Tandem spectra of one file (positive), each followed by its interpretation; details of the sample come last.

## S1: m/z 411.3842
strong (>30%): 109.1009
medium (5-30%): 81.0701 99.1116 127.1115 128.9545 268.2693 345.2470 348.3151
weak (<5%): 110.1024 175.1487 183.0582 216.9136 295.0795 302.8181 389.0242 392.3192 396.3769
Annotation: Likely formula C26H50O3 ([M+H]+, ion C26H51O3+). This scan alone may not settle the call. Observed at 8.3 min.
Assigned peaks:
127.1115 = C8H15O+
109.1009 = C8H13+
81.0701 = C6H9+

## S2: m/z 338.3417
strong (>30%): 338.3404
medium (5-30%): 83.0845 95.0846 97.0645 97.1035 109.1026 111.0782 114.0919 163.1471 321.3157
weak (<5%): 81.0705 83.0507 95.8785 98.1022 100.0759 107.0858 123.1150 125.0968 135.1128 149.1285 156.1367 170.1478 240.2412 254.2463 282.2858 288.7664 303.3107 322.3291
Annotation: A weak lead: FA 22:1 amide, C22H43NO, [M+H]+. Observed at 8.3 min.

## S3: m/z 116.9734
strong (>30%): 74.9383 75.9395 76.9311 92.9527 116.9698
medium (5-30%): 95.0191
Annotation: Reads as inorganic or metal-containing ion. Observed at 8.3 min.

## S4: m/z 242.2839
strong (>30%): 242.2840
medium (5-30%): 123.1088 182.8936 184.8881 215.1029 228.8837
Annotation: Tentative composition C16H36N+. Observed at 8.4 min.

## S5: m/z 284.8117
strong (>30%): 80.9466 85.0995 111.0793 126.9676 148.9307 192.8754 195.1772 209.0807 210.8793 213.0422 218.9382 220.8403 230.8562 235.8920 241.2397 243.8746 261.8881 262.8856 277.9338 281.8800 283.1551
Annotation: Reads as inorganic or metal-containing ion. Observed at 8.4 min.

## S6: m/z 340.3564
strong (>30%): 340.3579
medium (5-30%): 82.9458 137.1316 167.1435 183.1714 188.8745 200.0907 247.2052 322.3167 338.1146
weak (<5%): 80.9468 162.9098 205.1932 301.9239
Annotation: Tentative composition C22H46NO+. This scan alone may not settle the call. Observed at 8.5 min.

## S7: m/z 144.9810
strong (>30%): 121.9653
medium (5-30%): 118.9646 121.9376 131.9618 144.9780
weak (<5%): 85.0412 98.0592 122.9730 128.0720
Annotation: Tentative composition C2H7ClO3P+. This scan alone may not settle the call. Some main peaks are unassigned, so the spectrum may be mixed. Observed at 8.5 min.

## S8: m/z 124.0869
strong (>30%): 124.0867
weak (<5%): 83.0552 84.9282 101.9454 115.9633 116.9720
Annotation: Tentative composition C6H10N3+. Observed at 8.5 min.

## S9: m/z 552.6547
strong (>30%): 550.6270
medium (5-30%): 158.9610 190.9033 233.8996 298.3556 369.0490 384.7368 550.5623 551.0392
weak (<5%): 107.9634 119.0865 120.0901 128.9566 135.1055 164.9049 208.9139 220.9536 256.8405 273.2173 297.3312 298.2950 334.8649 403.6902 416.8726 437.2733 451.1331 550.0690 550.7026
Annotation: Reads as inorganic or metal-containing ion. This scan alone may not settle the call. Observed at 8.6 min.

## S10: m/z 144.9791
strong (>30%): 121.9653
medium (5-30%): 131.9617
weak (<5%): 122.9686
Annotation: Reads as inorganic or metal-containing ion. Observed at 8.7 min.

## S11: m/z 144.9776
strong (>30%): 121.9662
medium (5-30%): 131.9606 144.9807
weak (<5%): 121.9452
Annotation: Reads as inorganic or metal-containing ion. Observed at 8.7 min.

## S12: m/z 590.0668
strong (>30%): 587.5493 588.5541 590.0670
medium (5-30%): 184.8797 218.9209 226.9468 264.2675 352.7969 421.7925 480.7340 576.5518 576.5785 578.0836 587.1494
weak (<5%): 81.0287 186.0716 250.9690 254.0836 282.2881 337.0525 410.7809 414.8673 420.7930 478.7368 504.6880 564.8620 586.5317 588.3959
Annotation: Reads as inorganic or metal-containing ion. Observed at 8.8 min.

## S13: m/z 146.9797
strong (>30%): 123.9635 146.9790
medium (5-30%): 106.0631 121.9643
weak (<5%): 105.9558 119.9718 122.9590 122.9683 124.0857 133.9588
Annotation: Reads as inorganic or metal-containing ion. Observed at 8.8 min.

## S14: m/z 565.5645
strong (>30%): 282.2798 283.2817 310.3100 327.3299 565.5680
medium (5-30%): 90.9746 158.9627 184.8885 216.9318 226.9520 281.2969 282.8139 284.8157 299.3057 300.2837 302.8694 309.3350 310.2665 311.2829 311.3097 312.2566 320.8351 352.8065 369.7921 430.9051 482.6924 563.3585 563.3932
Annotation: Tentative composition C36H73N2O2+. This scan alone may not settle the call. Observed at 8.8 min.

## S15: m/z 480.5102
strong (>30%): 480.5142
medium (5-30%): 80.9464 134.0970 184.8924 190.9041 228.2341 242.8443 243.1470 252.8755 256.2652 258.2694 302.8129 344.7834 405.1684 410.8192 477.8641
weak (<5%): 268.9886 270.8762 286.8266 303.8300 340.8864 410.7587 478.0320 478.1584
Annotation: Reads as inorganic or metal-containing ion. Observed at 8.9 min.

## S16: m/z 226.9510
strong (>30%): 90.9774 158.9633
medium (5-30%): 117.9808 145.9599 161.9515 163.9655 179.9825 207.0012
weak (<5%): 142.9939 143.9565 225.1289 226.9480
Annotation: Reads as inorganic or metal-containing ion. Observed at 9.0 min.

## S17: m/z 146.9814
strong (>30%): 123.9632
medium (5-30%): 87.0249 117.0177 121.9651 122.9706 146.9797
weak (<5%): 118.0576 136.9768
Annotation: Reads as inorganic or metal-containing ion. Observed at 9.0 min.

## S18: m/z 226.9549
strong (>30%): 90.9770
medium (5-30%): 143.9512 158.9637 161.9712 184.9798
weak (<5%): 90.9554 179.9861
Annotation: Reads as inorganic or metal-containing ion. Observed at 9.0 min.

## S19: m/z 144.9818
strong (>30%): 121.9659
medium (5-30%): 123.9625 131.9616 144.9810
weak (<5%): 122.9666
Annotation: Reads as inorganic or metal-containing ion. Observed at 9.0 min.

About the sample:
Organism or sample type: Homo sapiens
Acquired on: impact
Method: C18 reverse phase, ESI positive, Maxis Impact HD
Clinical group: healthy
Time: day 0
Material: feces
Extract: ethanol-water (9:1)
Project: Malawi Legume Study
